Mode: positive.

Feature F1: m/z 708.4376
[81.070,7] [C6H9+]
[87.044,14] [C4H7O2+]
[89.060,63] [C4H9O2+]
[99.044,100] [C5H7O2+]
[99.081,20] [C6H11O+]
[103.039,11] [C4H7O3+]
[117.055,38] [C5H9O3+]
[131.070,3]
[133.086,46]
[143.107,8] [C8H15O2+]
[161.081,10] [C7H13O4+]
[177.112,10] [C8H17O4+]
[187.133,4]
[195.123,3]
[205.107,4] [C9H17O5+]
[231.160,3]
[249.134,3]
[691.409,3]
-> Ion C31H66NO16+, likely [M+NH4]+ of C31H62O16; structure open. RT = 356 s

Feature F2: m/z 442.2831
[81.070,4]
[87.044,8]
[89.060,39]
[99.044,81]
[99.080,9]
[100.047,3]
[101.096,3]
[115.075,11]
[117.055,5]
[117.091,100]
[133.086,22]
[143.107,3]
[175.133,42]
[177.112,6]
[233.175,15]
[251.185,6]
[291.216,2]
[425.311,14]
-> By mass alone: 117.091 C6H13O2+, 117.055 C5H9O3+, 115.075 C6H11O2+, 99.080 C6H11O+, 99.044 C5H7O2+, 89.060 C4H9O2+, 87.044 C4H7O2+. Often a marker: 89.060 (polyethylene glycol unit); isomers are possible. RT = 429 s

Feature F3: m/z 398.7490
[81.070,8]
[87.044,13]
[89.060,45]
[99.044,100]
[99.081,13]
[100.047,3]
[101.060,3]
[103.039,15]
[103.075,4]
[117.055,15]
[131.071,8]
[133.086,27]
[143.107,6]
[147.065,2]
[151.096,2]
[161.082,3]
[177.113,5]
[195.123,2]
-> By mass alone: 143.107 C8H15O2+, 131.071 C6H11O3+, 117.055 C5H9O3+, 103.039 C4H7O3+, 99.081 C6H11O+, 99.044 C5H7O2+, 89.060 C4H9O2+, 87.044 C4H7O2+, 81.070 C6H9+. Often a marker: 89.060 (polyethylene glycol unit); isomers are possible. RT = 368 s

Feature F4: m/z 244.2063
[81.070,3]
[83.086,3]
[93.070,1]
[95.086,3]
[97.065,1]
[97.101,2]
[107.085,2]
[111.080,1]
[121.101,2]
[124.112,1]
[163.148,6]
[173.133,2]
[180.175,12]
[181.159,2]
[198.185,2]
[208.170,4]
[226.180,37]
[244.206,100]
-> Ion formula C17H26N+; adduct and structure open. A better scan would help confirm this. RT = 445 s

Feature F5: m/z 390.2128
[89.060,19] [C4H9O2+]
[99.044,100] [C5H7O2+]
[109.065,2]
[133.086,9]
[137.060,10] [C8H9O2+]
[177.112,3]
[179.070,16] [C10H11O3+]
[195.123,9] [C8H19O5+]
[223.097,100]
[373.186,3]
-> Ion C18H32NO8+, likely [M+NH4]+ of C18H28O8; structure open. A better scan would help confirm this. RT = 414 s

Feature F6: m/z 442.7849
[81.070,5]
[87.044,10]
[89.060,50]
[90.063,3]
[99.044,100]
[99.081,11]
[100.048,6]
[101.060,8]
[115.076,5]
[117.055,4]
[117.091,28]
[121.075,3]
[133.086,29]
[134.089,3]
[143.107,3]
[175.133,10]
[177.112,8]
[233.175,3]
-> By mass alone: 117.091 C6H13O2+, 115.076 C6H11O2+, 101.060 C5H9O2+, 99.081 C6H11O+, 99.044 C5H7O2+, 89.060 C4H9O2+, 87.044 C4H7O2+. Often a marker: 89.060 (polyethylene glycol unit); isomers are possible. RT = 432 s

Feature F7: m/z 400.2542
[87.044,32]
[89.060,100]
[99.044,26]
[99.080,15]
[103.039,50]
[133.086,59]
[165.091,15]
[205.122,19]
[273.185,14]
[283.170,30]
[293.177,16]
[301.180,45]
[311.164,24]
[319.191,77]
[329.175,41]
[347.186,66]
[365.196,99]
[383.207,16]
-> Ion formula C17H38NO9+; adduct and structure open. A better scan would help confirm this. Some main peaks are unassigned, so the spectrum may be mixed. RT = 361 s

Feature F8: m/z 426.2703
[81.070,25] [C6H9+]
[83.086,7] [C6H11+]
[87.044,22] [C4H7O2+]
[89.060,74] [C4H9O2+]
[99.044,100] [C5H7O2+]
[99.081,53] [C6H11O+]
[100.112,11]
[117.055,10] [C5H9O3+]
[133.086,53]
[143.107,20] [C8H15O2+]
[182.154,8] [C11H20NO+]
[187.133,15] [C10H19O3+]
[210.149,16] [C12H20NO2+]
[215.128,29] [C11H19O4+]
[259.154,35]
[303.180,24]
[347.206,7] [C17H31O7+]
[409.243,15] [C19H37O9+]
-> Ion C19H40NO9+, likely [M+NH4]+ of C19H36O9; structure open. RT = 377 s

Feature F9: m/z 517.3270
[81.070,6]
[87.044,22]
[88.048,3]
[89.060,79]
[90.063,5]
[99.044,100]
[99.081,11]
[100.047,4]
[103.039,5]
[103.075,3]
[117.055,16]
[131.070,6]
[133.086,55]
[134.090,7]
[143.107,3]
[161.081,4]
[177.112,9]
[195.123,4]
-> Ranked ion formulas (unconfirmed): C25H51NaO7P+ (score 0.28, explains 85%); C29H45N2O6+ (score 0.28, explains 85%). By mass alone: 131.070 C6H11O3+, 117.055 C5H9O3+, 99.081 C6H11O+, 99.044 C5H7O2+, 89.060 C4H9O2+, 87.044 C4H7O2+, 81.070 C6H9+. Often a marker: 89.060 (polyethylene glycol unit); isomers are possible. RT = 395 s

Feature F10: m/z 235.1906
[81.070,2]
[83.086,4]
[101.096,100] [C6H13O+]
[105.070,2]
[117.091,22] [C6H13O2+]
[147.117,2]
[159.138,52] [C9H19O2+]
[175.112,3]
[189.127,3]
[217.086,3]
[217.123,3]
[235.188,3] [C12H27O4+ (precursor)]
-> Ion C12H27O4+, likely [M+H]+ of C12H26O4; structure open. RT = 418 s

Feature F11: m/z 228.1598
[81.070,38] [C6H9+]
[91.054,8] [C7H7+]
[95.086,8] [C7H11+]
[100.112,28] [C6H14N+]
[101.115,27]
[105.070,20] [C8H9+]
[107.086,12] [C8H11+]
[119.086,14] [C9H11+]
[121.101,17] [C9H13+]
[123.117,37] [C9H15+]
[147.117,100] [C11H15+]
[165.128,60] [C11H17O+]
[182.154,77] [C11H20NO+]
[186.081,17]
[187.115,6]
[193.122,6] [C12H17O2+]
[210.149,29] [C12H20NO2+]
[210.169,17]
-> A weak lead: FA 12:2;O2 amide, C12H21NO3, [M+H]+. RT = 379 s

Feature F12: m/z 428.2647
[85.065,17] [C5H9O+]
[87.044,38] [C4H7O2+]
[89.060,100] [C4H9O2+]
[99.044,19] [C5H7O2+]
[99.080,10] [C6H11O+]
[101.060,7] [C5H9O2+]
[103.039,6] [C4H7O3+]
[117.055,21] [C5H9O3+]
[131.070,16] [C6H11O3+]
[133.086,53]
[173.118,15] [C9H17O3+]
[175.096,9] [C8H15O4+]
[177.112,19] [C8H17O4+]
[207.122,6] [C9H19O5+]
[319.191,11] [C19H27O4+]
[347.186,7] [C20H27O5+]
[365.197,13] [C20H29O6+]
[428.265,40] [C22H38NO7+ (precursor)]
-> Ion C22H38NO7+, likely [M+NH4]+ of C22H34O7; structure open. RT = 363 s

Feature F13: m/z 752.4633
[81.070,8] [C6H9+]
[87.044,15] [C4H7O2+]
[89.060,64] [C4H9O2+]
[99.044,100] [C5H7O2+]
[99.081,18] [C6H11O+]
[103.039,11] [C4H7O3+]
[107.070,2]
[113.096,3]
[117.055,38] [C5H9O3+]
[131.070,4] [C6H11O3+]
[133.086,49]
[143.107,8] [C8H15O2+]
[161.081,9] [C7H13O4+]
[177.112,10] [C8H17O4+]
[187.133,5] [C10H19O3+]
[205.108,4]
-> Ion C33H70NO17+, likely [M+NH4]+ of C33H66O17; structure open. RT = 362 s

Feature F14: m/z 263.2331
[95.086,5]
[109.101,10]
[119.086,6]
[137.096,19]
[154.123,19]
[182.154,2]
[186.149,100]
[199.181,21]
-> Ranked ion formulas (unconfirmed): C13H31N2O3+ (score 0.46, explains 82%). RT = 352 s

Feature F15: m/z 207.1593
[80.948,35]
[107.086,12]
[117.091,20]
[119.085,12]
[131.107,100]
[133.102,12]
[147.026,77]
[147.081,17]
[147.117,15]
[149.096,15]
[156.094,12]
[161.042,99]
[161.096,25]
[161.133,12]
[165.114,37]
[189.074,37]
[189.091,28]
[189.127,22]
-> Ion C10H23O4+, likely [M+H]+ of C10H22O4; structure open. RT = 395 s

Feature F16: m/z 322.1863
[99.044,9] [C5H7O2+]
[113.060,8] [C6H9O2+]
[115.076,7] [C6H11O2+]
[129.018,15] [C5H5O4+]
[133.050,7] [C5H9O4+]
[149.096,6] [C10H13O+]
[157.050,100] [C7H9O4+]
[157.086,15] [C8H13O3+]
[199.169,10] [C12H23O2+]
[203.091,34] [C9H15O5+]
[259.132,9]
[287.130,9]
[287.167,7]
[304.204,5]
[304.264,26]
[305.108,5]
[305.140,14]
[305.173,5]
-> Ion C14H28NO7+, likely [M+NH4]+ of C14H24O7; structure open. RT = 419 s

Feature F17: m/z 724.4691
[81.070,6] [C6H9+]
[87.044,17] [C4H7O2+]
[89.060,100] [C4H9O2+]
[99.044,5] [C5H7O2+]
[99.081,16] [C6H11O+]
[113.096,5] [C7H13O+]
[131.070,5] [C6H11O3+]
[133.086,78]
[143.107,7] [C8H15O2+]
[151.097,2]
[177.112,18] [C8H17O4+]
[187.133,4] [C10H19O3+]
[195.123,3]
[221.139,3]
[231.159,5] [C12H23O4+]
[239.149,3]
[275.186,2]
[707.444,3]
-> Ion formula probably C32H70NO16+. RT = 350 s.
Candidates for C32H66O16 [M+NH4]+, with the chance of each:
OCCOCCOCCOCCOCCOCCOCCOCCCCOCCOCCOCCOCCOCCOCCOCCO (in silico): 0.11
CCOCCOCCOCCOCCOCCOCCOCCOCCOCCOCCOCCOCCOCCOCCOCCO: 0.04
something else: 0.85

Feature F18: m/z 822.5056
[81.070,4] [C6H9+]
[87.044,11] [C4H7O2+]
[89.060,47] [C4H9O2+]
[99.044,100] [C5H7O2+]
[99.080,8] [C6H11O+]
[117.055,10] [C5H9O3+]
[131.070,3]
[133.086,36]
[143.070,2]
[143.107,4]
[161.081,2]
[177.113,8] [C8H17O4+]
[187.133,2]
-> Ion C37H76NO18+, likely [M+NH4]+ of C37H72O18; structure open. RT = 433 s

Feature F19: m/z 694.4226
[81.070,10] [C6H9+]
[87.044,30] [C4H7O2+]
[89.060,100] [C4H9O2+]
[99.044,15] [C5H7O2+]
[99.080,26] [C6H11O+]
[103.039,68] [C4H7O3+]
[103.075,4] [C5H11O2+]
[113.096,4]
[131.070,9] [C6H11O3+]
[133.086,76]
[143.107,14] [C8H15O2+]
[147.065,10] [C6H11O4+]
[175.097,4]
[177.112,14] [C8H17O4+]
[187.132,8] [C10H19O3+]
[191.092,8] [C8H15O5+]
[231.160,4] [C12H23O4+]
[677.396,5] [C30H61O16+]
-> Ion C30H64NO16+, likely [M+NH4]+ of C30H60O16; structure open. RT = 347 s

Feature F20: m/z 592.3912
[81.070,5] [C6H9+]
[85.065,4] [C5H9O+]
[87.044,54] [C4H7O2+]
[89.060,100] [C4H9O2+]
[99.044,9] [C5H7O2+]
[99.081,11] [C6H11O+]
[103.076,9] [C5H11O2+]
[113.060,4] [C6H9O2+]
[117.055,4]
[131.070,14] [C6H11O3+]
[133.086,81]
[167.107,4] [C10H15O2+]
[173.117,4]
[175.097,9] [C8H15O4+]
[177.112,24] [C8H17O4+]
[187.133,4] [C10H19O3+]
[221.138,4] [C10H21O5+]
[511.308,4]
-> Ion C26H58NO13+, likely [M+NH4]+ of C26H54O13; structure open. Likely class: Organooxygen compounds. RT = 377 s.
Candidates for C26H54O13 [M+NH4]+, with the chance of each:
CCOCCOCCOCCOCCOCCOCCOCCOCCOCCOCCOCCOCCO: 0.30
OCCOCCOCCOCCOCCOCCCCOCCOCCOCCOCCOCCOCCO: 0.05
something else: 0.65

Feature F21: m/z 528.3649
[87.044,3]
[89.060,8]
[99.044,18] [C5H7O2+]
[99.081,4]
[103.039,10] [C4H7O3+]
[109.101,5] [C8H13+]
[133.086,7]
[153.139,6] [C9H17N2+]
[154.123,100] [C9H16NO+]
[170.118,6] [C9H16NO2+]
[171.149,82] [C9H19N2O+]
[172.133,4] [C9H18NO2+]
[305.223,12] [C18H29N2O2+]
[306.207,6] [C18H28NO3+]
[323.233,25] [C18H31N2O3+]
[324.217,4]
[341.244,52] [C18H33N2O4+]
-> Ion C27H50N3O7+, likely [M+H]+ of C27H49N3O7; structure open. A better scan would help confirm this. RT = 403 s

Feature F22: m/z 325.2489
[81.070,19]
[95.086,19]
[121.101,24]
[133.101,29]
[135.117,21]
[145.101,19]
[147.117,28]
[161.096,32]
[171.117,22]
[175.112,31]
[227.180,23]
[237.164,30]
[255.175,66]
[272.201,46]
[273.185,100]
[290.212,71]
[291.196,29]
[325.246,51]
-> Ranked ion formulas (unconfirmed): C18H33N2O3+ (score 0.80, explains 70%). The first would be C18H32N2O3 as [M+H]+. Assuming C18H33N2O3+: peaks explained: 290.212 C18H28NO2+, 272.201 C18H26NO+, 227.180 C17H23+, 175.112 C12H15O+, 171.117 C13H15+, 161.096 C11H13O+, 147.117 C11H15+, 145.101 C11H13+, 135.117 C10H15+, 121.101 C9H13+, 95.086 C7H11+, 81.070 C6H9+. Neutral losses: H2O + NH3 to 290.212. RT = 419 s

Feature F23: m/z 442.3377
[81.070,5] [C6H9+]
[87.044,9] [C4H7O2+]
[89.060,45] [C4H9O2+]
[99.044,100] [C5H7O2+]
[99.080,11] [C6H11O+]
[100.047,3]
[101.096,3]
[115.075,11] [C6H11O2+]
[117.055,5] [C5H9O3+]
[117.091,91] [C6H13O2+]
[131.070,2]
[133.086,28]
[143.107,3]
[175.133,37] [C9H19O3+]
[177.112,6] [C8H17O4+]
[233.175,15] [C12H25O4+]
[251.185,5] [C12H27O5+]
[425.312,12] [C21H45O8+]
-> [M+NH4]+ of C21H44O8; a weak lead is PPG (7), CC(O)COC(C)COC(C)COC(C)COC(C)COC(C)COC(C)CO or something close to it. RT = 430 s

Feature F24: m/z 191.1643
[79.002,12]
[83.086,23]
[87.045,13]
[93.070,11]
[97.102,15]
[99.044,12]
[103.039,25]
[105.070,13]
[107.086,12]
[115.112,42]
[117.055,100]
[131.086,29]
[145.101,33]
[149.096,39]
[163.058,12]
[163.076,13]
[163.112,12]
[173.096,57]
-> Ion formula probably C10H23O3+. RT = 423 s

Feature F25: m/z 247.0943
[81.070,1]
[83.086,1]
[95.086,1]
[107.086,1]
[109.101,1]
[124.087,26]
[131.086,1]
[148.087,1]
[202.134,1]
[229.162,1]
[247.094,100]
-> Ion formula probably C12H16NaO4+. A better scan would help confirm this. RT = 453 s

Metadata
Source given for the study: environmental samples
Instrument: Q Exactive
Study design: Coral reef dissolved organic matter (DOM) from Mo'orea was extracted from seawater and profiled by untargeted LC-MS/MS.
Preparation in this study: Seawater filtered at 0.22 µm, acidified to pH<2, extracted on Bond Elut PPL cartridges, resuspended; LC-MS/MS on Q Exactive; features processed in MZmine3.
Material: seawater DOM (PPL extract)
Method: Q Exactive LC-MS/MS, PPL extract
Setting: coral reef, Mo'orea
Study: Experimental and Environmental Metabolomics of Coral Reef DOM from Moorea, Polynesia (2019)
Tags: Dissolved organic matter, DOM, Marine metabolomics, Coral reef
